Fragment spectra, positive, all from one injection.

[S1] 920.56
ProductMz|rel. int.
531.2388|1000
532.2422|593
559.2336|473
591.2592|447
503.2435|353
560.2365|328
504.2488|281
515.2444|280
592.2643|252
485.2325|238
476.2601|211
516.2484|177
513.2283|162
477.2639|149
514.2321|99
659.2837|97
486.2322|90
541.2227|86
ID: Likely formula C55H74N4O8 ([M+H]+, ion C55H75N4O8+). Likely class: Tetrapyrroles and derivatives. The selected precursor is its M+1 isotope peak. Confidence 0.77. Retention 10.7 min.

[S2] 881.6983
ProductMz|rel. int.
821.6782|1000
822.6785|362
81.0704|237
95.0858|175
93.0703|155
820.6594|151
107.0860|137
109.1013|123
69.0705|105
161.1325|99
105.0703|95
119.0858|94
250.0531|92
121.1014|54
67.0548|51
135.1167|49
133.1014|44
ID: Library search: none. No formula scored well. Small ions: 161.1325 C12H17+, 119.0858 C9H11+, 109.1013 C8H13+, 107.0860 C8H11+, 105.0703 C8H9+, 95.0858 C7H11+, 93.0703 C7H9+, 81.0704 C6H9+, 69.0705 C5H9+, 67.0548 C5H7+. Retention 10.7 min.

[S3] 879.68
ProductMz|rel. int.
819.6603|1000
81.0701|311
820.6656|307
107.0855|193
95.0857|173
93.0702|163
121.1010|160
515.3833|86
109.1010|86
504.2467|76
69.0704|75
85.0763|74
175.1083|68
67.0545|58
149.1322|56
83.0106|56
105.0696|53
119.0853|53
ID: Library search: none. No formula scored well. Small ions: 149.1322 C11H17+, 119.0853 C9H11+, 109.1010 C8H13+, 107.0855 C8H11+, 105.0696 C8H9+, 95.0857 C7H11+, 93.0702 C7H9+, 85.0763 C4H9N2+, 81.0701 C6H9+, 69.0704 C5H9+, 67.0545 C5H7+. Retention 10.8 min.

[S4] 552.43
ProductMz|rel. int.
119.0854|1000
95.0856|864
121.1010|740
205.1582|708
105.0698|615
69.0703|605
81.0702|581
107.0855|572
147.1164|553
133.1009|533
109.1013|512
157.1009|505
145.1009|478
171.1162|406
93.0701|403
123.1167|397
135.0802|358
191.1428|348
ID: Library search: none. No formula scored well. Small ions: 157.1009 C12H13+, 147.1164 C11H15+, 145.1009 C11H13+, 123.1167 C9H15+, 119.0854 C9H11+, 109.1013 C8H13+, 107.0855 C8H11+, 105.0698 C8H9+, 95.0856 C7H11+, 93.0701 C7H9+, 81.0702 C6H9+, 69.0703 C5H9+. Retention 10.8 min.

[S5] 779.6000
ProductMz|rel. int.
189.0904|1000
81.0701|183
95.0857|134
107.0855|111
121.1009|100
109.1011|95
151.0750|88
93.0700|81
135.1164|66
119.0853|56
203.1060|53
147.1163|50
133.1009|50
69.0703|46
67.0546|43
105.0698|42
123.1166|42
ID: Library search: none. No formula scored well. Small ions: 119.0853 C9H11+, 109.1011 C8H13+, 107.0855 C8H11+, 95.0857 C7H11+, 93.0700 C7H9+, 81.0701 C6H9+. Retention 10.8 min.

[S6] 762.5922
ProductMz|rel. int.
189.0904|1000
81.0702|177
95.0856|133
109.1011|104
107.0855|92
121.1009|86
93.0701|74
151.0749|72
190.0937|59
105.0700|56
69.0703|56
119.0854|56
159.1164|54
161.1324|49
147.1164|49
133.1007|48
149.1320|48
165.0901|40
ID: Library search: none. No formula scored well. Small ions: 159.1164 C12H15+, 119.0854 C9H11+, 109.1011 C8H13+, 107.0855 C8H11+, 105.0700 C8H9+, 95.0856 C7H11+, 93.0701 C7H9+, 81.0702 C6H9+, 69.0703 C5H9+. Retention 10.8 min.

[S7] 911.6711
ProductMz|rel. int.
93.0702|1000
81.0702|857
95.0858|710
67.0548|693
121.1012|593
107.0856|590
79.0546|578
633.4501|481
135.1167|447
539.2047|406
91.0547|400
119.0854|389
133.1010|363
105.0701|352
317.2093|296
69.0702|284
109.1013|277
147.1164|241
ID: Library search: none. No formula scored well. Small ions: 147.1164 C11H15+, 119.0854 C9H11+, 109.1013 C8H13+, 107.0856 C8H11+, 105.0701 C8H9+, 95.0858 C7H11+, 93.0702 C7H9+, 91.0547 C7H7+, 81.0702 C6H9+, 79.0546 C6H7+, 69.0702 C5H9+, 67.0548 C5H7+. Commonly read as 91.0547 (benzyl or tropylium), though other structures fit. Retention 10.8 min.

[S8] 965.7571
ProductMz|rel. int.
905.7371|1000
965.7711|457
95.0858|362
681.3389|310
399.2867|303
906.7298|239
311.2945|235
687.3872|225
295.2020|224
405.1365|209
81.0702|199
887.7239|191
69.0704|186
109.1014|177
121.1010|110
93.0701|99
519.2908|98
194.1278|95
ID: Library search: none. No formula scored well. Small ions: 109.1014 C8H13+, 95.0858 C7H11+, 93.0701 C7H9+, 81.0702 C6H9+, 69.0704 C5H9+. Retention 10.8 min.

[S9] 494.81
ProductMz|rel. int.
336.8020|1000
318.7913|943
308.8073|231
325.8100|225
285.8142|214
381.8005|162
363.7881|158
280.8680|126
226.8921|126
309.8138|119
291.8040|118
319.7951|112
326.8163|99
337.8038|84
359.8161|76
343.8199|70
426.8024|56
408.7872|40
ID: Reads as inorganic or metal-containing ion. Confidence 0.80. Retention 10.8 min.

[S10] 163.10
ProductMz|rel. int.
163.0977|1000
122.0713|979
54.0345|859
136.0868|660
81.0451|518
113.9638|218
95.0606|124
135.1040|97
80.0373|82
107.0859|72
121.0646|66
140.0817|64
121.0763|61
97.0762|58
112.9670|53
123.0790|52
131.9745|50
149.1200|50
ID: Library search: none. No formula scored well. Small ions: 121.0763 C7H9N2+, 107.0859 C8H11+, 95.0606 C5H7N2+, 81.0451 C4H5N2+, 54.0345 C3H4N+. Retention 10.8 min.

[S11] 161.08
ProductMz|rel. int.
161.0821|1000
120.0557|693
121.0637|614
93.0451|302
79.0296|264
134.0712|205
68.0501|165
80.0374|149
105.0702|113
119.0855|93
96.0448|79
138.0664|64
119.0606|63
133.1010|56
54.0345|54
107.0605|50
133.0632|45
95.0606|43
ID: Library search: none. No formula scored well. Small ions: 107.0605 C6H7N2+, 96.0448 C5H6NO+, 95.0606 C5H7N2+, 93.0451 C5H5N2+, 79.0296 C4H3N2+, 68.0501 C4H6N+, 54.0345 C3H4N+. Retention 10.8 min.

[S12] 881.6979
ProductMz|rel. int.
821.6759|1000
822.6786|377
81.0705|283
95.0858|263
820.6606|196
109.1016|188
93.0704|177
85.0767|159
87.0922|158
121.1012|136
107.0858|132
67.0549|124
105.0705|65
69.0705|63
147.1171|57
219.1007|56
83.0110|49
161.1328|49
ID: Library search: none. No formula scored well. Small ions: 147.1171 C11H15+, 109.1016 C8H13+, 107.0858 C8H11+, 105.0705 C8H9+, 95.0858 C7H11+, 93.0704 C7H9+, 87.0922 C4H11N2+, 85.0767 C4H9N2+, 81.0705 C6H9+, 69.0705 C5H9+, 67.0549 C5H7+. Retention 10.8 min.

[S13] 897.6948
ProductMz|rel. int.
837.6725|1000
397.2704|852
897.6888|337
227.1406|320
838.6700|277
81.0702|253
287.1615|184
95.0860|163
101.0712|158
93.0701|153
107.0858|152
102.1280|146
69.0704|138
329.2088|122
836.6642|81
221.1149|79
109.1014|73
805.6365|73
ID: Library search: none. No formula scored well. Small ions: 109.1014 C8H13+, 107.0858 C8H11+, 102.1280 C6H16N+, 101.0712 C4H9N2O+, 95.0860 C7H11+, 93.0701 C7H9+, 81.0702 C6H9+, 69.0704 C5H9+. Retention 10.8 min.

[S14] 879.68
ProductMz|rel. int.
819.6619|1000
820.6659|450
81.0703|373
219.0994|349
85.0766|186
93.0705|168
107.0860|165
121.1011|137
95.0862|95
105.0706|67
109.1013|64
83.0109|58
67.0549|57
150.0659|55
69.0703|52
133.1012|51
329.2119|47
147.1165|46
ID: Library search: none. No formula scored well. Small ions: 109.1013 C8H13+, 107.0860 C8H11+, 105.0706 C8H9+, 95.0862 C7H11+, 93.0705 C7H9+, 85.0766 C4H9N2+, 81.0703 C6H9+, 69.0703 C5H9+, 67.0549 C5H7+. Retention 10.8 min.

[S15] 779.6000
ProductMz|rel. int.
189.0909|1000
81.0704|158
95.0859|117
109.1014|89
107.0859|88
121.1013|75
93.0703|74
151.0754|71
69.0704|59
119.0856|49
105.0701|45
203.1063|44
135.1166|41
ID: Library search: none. No formula scored well. Small ions: 109.1014 C8H13+, 107.0859 C8H11+, 95.0859 C7H11+, 93.0703 C7H9+, 81.0704 C6H9+, 69.0704 C5H9+. Retention 10.8 min.

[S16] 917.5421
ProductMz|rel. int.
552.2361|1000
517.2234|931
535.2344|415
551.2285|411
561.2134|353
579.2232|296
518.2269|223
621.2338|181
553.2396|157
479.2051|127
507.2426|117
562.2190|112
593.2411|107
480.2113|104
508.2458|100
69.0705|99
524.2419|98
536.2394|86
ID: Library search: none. No formula scored well. Small ions: 69.0705 C5H9+. Retention 10.8 min.

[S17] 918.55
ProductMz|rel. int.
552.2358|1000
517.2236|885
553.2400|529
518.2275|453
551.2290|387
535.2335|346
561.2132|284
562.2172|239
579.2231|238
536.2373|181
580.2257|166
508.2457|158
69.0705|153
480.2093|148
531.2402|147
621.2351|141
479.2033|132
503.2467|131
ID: Ion formula probably C55H73N4O8+. Likely class: Tetrapyrroles and derivatives. The selected precursor is its M+1 isotope peak. Confidence 0.72. Retention 10.8 min.

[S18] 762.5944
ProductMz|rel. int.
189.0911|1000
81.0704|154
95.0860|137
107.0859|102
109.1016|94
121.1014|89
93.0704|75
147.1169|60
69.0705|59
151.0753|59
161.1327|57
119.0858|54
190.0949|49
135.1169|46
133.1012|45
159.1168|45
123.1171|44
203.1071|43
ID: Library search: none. No formula scored well. Small ions: 161.1327 C12H17+, 147.1169 C11H15+, 119.0858 C9H11+, 109.1016 C8H13+, 107.0859 C8H11+, 95.0860 C7H11+, 93.0704 C7H9+, 81.0704 C6H9+, 69.0705 C5H9+. Retention 10.8 min.

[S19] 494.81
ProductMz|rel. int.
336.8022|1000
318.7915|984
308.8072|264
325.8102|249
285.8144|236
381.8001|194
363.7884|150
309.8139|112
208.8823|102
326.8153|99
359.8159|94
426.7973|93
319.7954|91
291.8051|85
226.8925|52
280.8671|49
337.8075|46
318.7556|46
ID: Reads as inorganic or metal-containing ion. Confidence 0.80. Retention 10.8 min.

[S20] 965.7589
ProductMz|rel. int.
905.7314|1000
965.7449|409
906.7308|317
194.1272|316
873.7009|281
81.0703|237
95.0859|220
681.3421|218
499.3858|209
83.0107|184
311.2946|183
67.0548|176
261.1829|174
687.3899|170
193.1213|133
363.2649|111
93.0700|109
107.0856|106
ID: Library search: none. No formula scored well. Small ions: 107.0856 C8H11+, 95.0859 C7H11+, 93.0700 C7H9+, 81.0703 C6H9+, 67.0548 C5H7+. Retention 10.8 min.

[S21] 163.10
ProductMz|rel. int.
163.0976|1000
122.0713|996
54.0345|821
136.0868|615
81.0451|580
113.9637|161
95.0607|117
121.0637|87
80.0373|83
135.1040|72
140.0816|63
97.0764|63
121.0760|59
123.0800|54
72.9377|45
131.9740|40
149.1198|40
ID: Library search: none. No formula scored well. Small ions: 95.0607 C5H7N2+, 81.0451 C4H5N2+, 54.0345 C3H4N+. Retention 10.8 min.

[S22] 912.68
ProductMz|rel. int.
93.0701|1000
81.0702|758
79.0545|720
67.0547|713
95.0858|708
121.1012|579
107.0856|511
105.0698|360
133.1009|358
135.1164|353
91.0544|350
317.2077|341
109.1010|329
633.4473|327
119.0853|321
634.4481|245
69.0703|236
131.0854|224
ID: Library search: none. No formula scored well. Small ions: 131.0854 C10H11+, 119.0853 C9H11+, 109.1010 C8H13+, 107.0856 C8H11+, 105.0698 C8H9+, 95.0858 C7H11+, 93.0701 C7H9+, 91.0544 C7H7+, 81.0702 C6H9+, 79.0545 C6H7+, 69.0703 C5H9+, 67.0547 C5H7+. Commonly read as 91.0544 (benzyl or tropylium), though other structures fit. Retention 10.9 min.

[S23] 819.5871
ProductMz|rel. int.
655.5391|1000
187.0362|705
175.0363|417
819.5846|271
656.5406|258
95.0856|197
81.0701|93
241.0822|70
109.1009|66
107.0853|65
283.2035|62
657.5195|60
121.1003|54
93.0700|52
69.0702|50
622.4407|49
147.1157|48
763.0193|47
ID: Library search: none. No formula scored well. Small ions: 109.1009 C8H13+, 107.0853 C8H11+, 95.0856 C7H11+, 93.0700 C7H9+, 81.0701 C6H9+. Retention 10.9 min.

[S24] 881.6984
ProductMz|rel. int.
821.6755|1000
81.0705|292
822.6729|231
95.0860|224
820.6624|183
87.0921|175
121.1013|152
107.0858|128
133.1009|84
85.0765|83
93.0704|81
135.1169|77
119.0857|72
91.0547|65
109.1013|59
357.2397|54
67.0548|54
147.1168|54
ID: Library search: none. No formula scored well. Small ions: 147.1168 C11H15+, 119.0857 C9H11+, 109.1013 C8H13+, 107.0858 C8H11+, 95.0860 C7H11+, 93.0704 C7H9+, 91.0547 C7H7+, 87.0921 C4H11N2+, 85.0765 C4H9N2+, 81.0705 C6H9+, 67.0548 C5H7+. Retention 10.9 min.

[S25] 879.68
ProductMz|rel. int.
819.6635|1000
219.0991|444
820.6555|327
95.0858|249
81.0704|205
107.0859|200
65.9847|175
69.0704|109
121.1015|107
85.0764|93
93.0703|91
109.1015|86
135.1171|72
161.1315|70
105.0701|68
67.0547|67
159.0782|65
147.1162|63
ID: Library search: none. No formula scored well. Small ions: 109.1015 C8H13+, 107.0859 C8H11+, 105.0701 C8H9+, 95.0858 C7H11+, 93.0703 C7H9+, 85.0764 C4H9N2+, 81.0704 C6H9+, 69.0704 C5H9+, 67.0547 C5H7+. Retention 10.9 min.

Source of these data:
Sample origin: Euphorbiaceae
Acquired on: Q-Exactive Plus
Preparation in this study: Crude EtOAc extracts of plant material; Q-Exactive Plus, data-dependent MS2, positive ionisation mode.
Run details: method: Q-Exactive Plus, ddMS2, positive mode; extract: ethyl acetate; material: plant crude extract; setting: New Caledonia
Dataset: New Caledonian Euphorbiaceae part1
Keywords: euphorbiaceae, new-caledonia
